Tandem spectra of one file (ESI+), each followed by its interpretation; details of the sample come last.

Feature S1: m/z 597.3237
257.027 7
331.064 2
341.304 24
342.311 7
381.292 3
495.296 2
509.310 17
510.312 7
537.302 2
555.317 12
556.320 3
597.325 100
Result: Ion formula probably C29H50NaO11+. A better scan would help confirm this. tR 9.1 min.

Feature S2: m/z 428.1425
136.061 21 C4H10NO4+
140.068 4
152.057 60
153.056 4 C8H9O3+
188.058 5 C8H6N5O+
260.076 5
278.089 20
296.099 100
297.102 11
298.113 15
412.194 8
426.143 5
426.178 5
Result: Ion C16H22N5O9+, likely [M+H]+ of C16H21N5O9; structure open. tR 0.5 min.
Chance of each structure for C16H21N5O9 [M+H]+: O=C1OC(CO)C(O)CC1Nc1nc2c(ncn2C2OC(CO)C(O)C2O)c(=O)[nH]1 (0.18); something else (0.82)

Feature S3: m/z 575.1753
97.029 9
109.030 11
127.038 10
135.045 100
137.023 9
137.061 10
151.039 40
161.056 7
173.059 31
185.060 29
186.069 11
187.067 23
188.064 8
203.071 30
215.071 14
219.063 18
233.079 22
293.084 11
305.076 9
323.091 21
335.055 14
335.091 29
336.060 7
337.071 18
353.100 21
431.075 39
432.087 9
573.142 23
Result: Low-mass fragments fit 137.061 C8H9O2+, 109.030 C6H5O2+, 97.029 C5H5O2+. tR 5.0 min.

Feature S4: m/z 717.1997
135.044 84 C8H7O2+
136.048 7
145.051 5 C6H9O4+
158.997 7
173.061 5 C11H9O2+
185.013 6
187.074 5 C10H12NaO2+
203.071 30 C12H11O3+
215.072 6 C13H11O3+
219.017 11
233.080 15 C11H14NaO4+
245.034 4
345.051 7
347.095 18 C12H20NaO10+
363.060 18
367.087 34 C11H20NaO12+
381.071 9
485.126 5
487.142 100
488.145 20
503.108 17 C20H23O15+
717.199 92 C32H38NaO17+ precursor
Result: Composition C32H38NaO17+; not identified further. tR 4.5 min.

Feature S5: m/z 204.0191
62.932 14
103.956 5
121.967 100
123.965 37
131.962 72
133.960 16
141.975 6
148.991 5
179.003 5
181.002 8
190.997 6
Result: Likely inorganic or metal-containing ion. tR 13.2 min.

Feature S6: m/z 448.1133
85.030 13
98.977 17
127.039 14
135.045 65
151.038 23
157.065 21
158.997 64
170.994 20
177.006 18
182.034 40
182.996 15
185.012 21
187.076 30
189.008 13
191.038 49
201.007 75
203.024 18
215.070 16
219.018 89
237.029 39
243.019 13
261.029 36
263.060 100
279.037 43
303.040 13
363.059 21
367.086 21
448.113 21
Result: Likely calcium adduct ion: CaC16H26NO11+. tR 4.2 min.

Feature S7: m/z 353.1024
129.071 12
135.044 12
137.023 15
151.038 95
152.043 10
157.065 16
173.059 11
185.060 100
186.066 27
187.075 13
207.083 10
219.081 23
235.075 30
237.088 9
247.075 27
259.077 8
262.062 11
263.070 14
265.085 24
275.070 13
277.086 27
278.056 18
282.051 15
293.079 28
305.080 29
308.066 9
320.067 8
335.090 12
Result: Ion formula probably C20H17O6+. Another ion of the same compound would help confirm this. tR 4.5 min.

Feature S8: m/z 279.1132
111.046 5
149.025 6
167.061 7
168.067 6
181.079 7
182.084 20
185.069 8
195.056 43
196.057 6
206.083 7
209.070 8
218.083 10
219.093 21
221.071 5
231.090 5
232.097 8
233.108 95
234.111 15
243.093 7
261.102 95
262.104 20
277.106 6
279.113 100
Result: Mass differences fit CH2O2 to 233.108, C2H4O2 to 219.093. tR 3.9 min.

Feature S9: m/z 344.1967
108.045 7 C6H6NO+
122.097 7 C8H12N+
134.096 10
138.055 6 C7H8NO2+
152.107 3
162.089 4 C5H12N3O3+
165.102 7 C9H13N2O+
180.104 5
241.072 3
269.104 7
344.198 100 C19H26N3O3+ precursor
Result: Ion formula probably C19H26N3O3+. Another ion of the same compound would help confirm this. tR 3.2 min.

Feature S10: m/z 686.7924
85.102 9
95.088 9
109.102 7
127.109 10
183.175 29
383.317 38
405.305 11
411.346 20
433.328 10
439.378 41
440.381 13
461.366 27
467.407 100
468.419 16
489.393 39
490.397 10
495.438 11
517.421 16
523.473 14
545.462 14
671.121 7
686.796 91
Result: Low-mass fragments fit 109.102 C8H13+, 85.102 C6H13+. tR 11.9 min.

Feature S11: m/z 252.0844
112.041 9 C5H6NO2+
122.060 100 C7H8NO+
134.060 62 C8H8NO+
135.068 21 C8H9NO+•
136.075 10
138.052 16
146.061 72 C9H8NO+
147.068 9
148.073 15 C7H11NNaO+
150.054 17 C6H9NNaO2+
158.061 8 C10H8NO+
159.064 9 C5H12NaO4+
160.076 16 C10H10NO+
162.055 25 C9H8NO2+
162.092 11
163.063 31 C9H9NO2+•
164.071 70 C9H10NO2+
172.078 11
174.056 16 C10H8NO2+
175.064 23 C10H9NO2+•
176.070 17
187.063 8
188.070 12 C9H11NNaO2+
188.108 11
195.112 50
204.062 15
234.078 17
236.092 10
Result: Ion formula probably C10H15NNaO5+. Another ion of the same compound would help confirm this. tR 0.5 min.

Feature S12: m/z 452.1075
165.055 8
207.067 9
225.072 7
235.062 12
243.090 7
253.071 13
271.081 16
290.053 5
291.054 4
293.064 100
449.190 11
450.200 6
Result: Formula candidates: C15H23N3O11P+ (score 0.10, explains 85%). tR 1.1 min.

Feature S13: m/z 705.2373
137.060 1 C8H9O2+
145.051 1 C6H9O4+
175.077 1
177.008 1
185.045 1 C8H9O5+
203.023 1
219.018 1
225.005 1 C9H5O7+
347.096 11 C12H20NaO10+
348.101 1
349.100 1
361.105 3 C20H18NaO5+
363.059 2 C13H15O12+
381.067 1
471.148 3 C19H28NaO12+
543.181 2
644.008 1
705.236 100 C32H42NaO16+ precursor
Result: [M+Na]+ of C32H42O16; a weak lead is COc1cc(C2OCC3C(c4ccc(OC5OC(COC6OC(CO)C(O)C(O)C6O)C(O)C(O)C5O)c(OC)c4)OCC23)ccc1O or something close to it. tR 3.8 min.

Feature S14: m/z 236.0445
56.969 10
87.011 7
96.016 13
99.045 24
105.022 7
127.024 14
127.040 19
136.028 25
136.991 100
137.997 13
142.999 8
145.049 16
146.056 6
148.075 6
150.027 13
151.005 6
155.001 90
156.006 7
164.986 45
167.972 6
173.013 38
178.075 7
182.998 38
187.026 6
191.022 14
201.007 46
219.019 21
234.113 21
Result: Mass differences fit NH3 to 219.019. Low-mass fragments fit 99.045 C5H7O2+. Formula candidates: C7H11ClN3O4+ (score 0.09, explains 69%). tR 0.5 min.

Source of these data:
Source given for the study: food metagenome
Mass spectrometer: maXis
Study design: Global FoodOmics survey of thousands of food and beverage samples, ethanol-extracted and profiled by untargeted LC-MS/MS. It includes a cider fermentation time series of apple juice and skin sampled over fermentation days across orchards and apple varieties.
Sample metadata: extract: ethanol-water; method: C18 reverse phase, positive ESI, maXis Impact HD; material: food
Data set: GFOP - Food - Plate1-26;28
